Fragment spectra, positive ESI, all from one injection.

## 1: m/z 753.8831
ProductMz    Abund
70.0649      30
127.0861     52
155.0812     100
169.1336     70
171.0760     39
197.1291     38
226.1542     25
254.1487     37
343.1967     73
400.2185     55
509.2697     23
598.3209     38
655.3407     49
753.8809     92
Low-mass fragments fit 70.0649 C4H8N+. Commonly read as 70.0649 (proline immonium), though other structures fit. Elutes at 177 s.

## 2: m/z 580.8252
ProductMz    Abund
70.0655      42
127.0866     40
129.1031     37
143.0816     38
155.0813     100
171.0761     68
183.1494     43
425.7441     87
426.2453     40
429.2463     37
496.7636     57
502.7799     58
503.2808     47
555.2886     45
Mass differences fit C6H6 to 502.7799. Low-mass fragments fit 70.0655 C4H8N+. Commonly read as 70.0655 (proline immonium), though other structures fit. Elutes at 177 s.

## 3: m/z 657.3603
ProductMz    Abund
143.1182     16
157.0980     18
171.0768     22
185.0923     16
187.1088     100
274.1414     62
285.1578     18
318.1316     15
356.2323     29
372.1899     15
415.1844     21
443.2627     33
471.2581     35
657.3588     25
No confident match or formula. Elutes at 178 s.

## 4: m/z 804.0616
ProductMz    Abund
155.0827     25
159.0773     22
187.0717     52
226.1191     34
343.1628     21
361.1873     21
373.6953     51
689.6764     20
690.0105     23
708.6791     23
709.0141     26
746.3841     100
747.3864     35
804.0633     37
No annotation. Elutes at 179 s.

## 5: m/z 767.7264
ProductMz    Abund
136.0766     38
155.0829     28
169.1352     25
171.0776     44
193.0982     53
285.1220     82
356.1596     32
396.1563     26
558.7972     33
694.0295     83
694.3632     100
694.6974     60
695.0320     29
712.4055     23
Low-mass fragments fit 169.1352 C9H17N2O+. Elutes at 180 s.

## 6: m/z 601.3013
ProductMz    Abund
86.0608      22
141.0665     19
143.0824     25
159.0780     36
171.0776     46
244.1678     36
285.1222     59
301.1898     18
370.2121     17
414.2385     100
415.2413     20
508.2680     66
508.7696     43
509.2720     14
Low-mass fragments fit 86.0608 C4H8NO+. Elutes at 180 s.

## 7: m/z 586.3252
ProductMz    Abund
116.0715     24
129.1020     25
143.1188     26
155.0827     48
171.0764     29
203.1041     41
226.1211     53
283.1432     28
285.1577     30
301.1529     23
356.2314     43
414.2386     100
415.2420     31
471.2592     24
C25H44N7O9+; most likely C25H43N7O9 as [M+H]+. No structure assigned. A better scan would help confirm this. Elutes at 181 s.
Fragment ions: 283.1432 C17H19N2O2+; 171.0764 C7H11N2O3+; 143.1188 C7H15N2O+; 129.1020 C6H13N2O+; 116.0715 C5H10NO2+

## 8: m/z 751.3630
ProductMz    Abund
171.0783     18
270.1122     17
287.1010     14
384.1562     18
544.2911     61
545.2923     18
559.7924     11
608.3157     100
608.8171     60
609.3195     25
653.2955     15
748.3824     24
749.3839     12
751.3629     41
Not annotated. Elutes at 182 s.

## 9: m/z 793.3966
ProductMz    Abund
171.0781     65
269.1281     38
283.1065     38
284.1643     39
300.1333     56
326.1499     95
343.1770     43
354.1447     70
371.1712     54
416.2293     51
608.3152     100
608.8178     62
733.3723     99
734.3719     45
Mass differences fit C2H4O2 to 733.3723. Elutes at 182 s.

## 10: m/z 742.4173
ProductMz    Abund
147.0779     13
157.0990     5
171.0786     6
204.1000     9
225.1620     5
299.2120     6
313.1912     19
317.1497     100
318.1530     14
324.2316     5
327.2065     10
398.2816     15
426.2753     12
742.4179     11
Ion formula probably C32H56N9O11+. Elutes at 183 s.
Fragment ions: 147.0779 C5H11N2O3+

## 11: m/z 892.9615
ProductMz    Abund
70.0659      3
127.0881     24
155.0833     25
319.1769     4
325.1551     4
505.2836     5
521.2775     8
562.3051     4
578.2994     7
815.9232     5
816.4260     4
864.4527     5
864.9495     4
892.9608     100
Low-mass fragments fit 127.0881 C6H11N2O+, 70.0659 C4H8N+. Elutes at 185 s.

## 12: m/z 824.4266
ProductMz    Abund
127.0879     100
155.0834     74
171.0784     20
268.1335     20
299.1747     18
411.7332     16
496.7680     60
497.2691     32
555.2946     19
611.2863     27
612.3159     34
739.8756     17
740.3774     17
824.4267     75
No confident match or formula. Elutes at 185 s.

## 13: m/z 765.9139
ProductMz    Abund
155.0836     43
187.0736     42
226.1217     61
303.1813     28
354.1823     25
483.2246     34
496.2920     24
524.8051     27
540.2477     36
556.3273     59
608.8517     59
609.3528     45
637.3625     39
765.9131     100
Not annotated. Elutes at 188 s.

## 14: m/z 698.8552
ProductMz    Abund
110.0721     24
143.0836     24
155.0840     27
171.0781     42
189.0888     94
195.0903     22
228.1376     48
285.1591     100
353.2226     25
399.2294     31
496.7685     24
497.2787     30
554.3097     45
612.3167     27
Unknown. Elutes at 189 s.

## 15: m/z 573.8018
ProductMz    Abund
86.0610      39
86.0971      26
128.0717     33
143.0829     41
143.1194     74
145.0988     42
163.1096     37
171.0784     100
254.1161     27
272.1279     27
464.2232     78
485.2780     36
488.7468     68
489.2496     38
Low-mass fragments fit 143.1194 C7H15N2O+, 86.0971 C5H12N+, 86.0610 C4H8NO+. Commonly read as 86.0971 (leucine or isoleucine immonium), though other structures fit. Elutes at 190 s.

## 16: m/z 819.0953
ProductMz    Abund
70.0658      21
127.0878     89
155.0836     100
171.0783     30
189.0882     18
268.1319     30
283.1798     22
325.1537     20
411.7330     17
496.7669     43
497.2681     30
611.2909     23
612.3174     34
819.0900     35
Low-mass fragments fit 70.0658 C4H8N+. Commonly read as 70.0658 (proline immonium), though other structures fit. Elutes at 190 s.

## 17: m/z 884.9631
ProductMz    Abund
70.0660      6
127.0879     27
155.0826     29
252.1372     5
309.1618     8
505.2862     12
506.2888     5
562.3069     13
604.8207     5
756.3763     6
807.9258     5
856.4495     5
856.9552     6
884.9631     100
Low-mass fragments fit 127.0879 C6H11N2O+, 70.0660 C4H8N+. Commonly read as 70.0660 (proline immonium), though other structures fit. Elutes at 190 s.

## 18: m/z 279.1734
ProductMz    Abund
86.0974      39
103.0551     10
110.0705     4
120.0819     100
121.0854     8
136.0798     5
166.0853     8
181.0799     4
[M+H]+ of C15H22N2O3; a weak lead is H-Phe-Leu-OH, CC(C)CC(NC(=O)C(N)Cc1ccccc1)C(=O)O or something close to it. Class: Carboxylic acids and derivatives. Elutes at 191 s.
Fragment ions: 166.0853 C9H12NO2+; 120.0819 C8H10N+; 103.0551 C8H7+; 86.0974 C5H12N+

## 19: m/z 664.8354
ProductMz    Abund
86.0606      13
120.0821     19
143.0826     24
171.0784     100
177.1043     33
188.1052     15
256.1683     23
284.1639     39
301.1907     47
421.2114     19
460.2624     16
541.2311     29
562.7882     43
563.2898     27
Low-mass fragments fit 86.0606 C4H8NO+. Elutes at 191 s.

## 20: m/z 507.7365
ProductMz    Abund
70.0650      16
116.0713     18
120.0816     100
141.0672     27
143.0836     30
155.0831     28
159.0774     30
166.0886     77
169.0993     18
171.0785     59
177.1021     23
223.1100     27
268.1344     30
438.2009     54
Low-mass fragments fit 116.0713 C5H10NO2+, 70.0650 C4H8N+. Commonly read as 70.0650 (proline immonium), though other structures fit. Elutes at 192 s.

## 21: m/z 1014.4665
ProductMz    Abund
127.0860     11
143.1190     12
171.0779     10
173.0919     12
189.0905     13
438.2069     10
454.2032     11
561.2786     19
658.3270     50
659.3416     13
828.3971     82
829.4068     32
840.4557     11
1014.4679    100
Unknown. Elutes at 192 s.

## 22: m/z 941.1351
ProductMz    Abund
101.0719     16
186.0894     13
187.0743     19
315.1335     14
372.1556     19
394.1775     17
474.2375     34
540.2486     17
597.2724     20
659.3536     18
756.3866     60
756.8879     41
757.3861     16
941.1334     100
Low-mass fragments fit 101.0719 C4H9N2O+. Elutes at 193 s.

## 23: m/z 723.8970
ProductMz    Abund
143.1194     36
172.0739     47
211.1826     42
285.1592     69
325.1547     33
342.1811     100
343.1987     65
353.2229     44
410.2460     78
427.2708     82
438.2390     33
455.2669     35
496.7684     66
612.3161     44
Low-mass fragments fit 143.1194 C7H15N2O+. Elutes at 193 s.

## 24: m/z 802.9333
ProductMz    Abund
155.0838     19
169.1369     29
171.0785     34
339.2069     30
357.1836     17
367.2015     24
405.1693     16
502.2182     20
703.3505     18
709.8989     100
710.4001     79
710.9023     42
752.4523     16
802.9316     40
Unknown. Elutes at 195 s.

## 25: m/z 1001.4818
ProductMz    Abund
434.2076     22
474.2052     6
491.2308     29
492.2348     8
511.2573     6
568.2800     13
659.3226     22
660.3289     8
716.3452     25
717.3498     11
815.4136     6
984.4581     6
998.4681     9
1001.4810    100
Mass differences fit NH3 to 984.4581. Elutes at 196 s.

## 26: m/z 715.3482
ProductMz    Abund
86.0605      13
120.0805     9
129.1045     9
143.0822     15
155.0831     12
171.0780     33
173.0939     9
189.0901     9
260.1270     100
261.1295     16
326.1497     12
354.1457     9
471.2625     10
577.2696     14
Low-mass fragments fit 86.0605 C4H8NO+. Elutes at 197 s.

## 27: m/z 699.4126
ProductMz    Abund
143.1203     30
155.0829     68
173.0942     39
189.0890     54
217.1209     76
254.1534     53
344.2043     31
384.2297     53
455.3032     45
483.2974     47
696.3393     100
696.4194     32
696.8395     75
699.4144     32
No confident match or formula. Elutes at 197 s.

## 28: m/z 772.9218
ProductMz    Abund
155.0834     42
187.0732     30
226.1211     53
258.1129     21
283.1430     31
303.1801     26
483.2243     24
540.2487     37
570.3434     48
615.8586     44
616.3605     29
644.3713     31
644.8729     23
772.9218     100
Unassigned. Elutes at 198 s.

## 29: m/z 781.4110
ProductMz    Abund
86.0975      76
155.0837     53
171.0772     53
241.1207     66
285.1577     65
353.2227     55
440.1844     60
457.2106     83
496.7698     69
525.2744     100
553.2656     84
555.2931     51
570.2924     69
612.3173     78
Low-mass fragments fit 86.0975 C5H12N+. Commonly read as 86.0975 (leucine or isoleucine immonium), though other structures fit. Elutes at 199 s.

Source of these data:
Sample origin: Acinonyx jubatus
Instrument: maXis
Health: unhealthy
Time: Day 4
Method: C18 positive ESI maXis
Material: feces
Dataset: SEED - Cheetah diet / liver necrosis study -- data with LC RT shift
